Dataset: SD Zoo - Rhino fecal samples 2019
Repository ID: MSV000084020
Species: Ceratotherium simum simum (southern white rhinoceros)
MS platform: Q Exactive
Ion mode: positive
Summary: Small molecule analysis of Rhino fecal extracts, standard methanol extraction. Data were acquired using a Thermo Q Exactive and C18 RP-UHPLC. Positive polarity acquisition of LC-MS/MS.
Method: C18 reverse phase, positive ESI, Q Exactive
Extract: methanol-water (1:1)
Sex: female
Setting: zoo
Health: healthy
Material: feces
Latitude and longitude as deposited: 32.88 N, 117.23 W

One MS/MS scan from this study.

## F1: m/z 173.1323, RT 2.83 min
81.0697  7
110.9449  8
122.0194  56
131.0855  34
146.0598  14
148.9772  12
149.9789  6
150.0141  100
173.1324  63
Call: Composition C13H17+; not identified further. This scan alone may not settle the call. Some main peaks are unassigned, so the spectrum may be mixed.
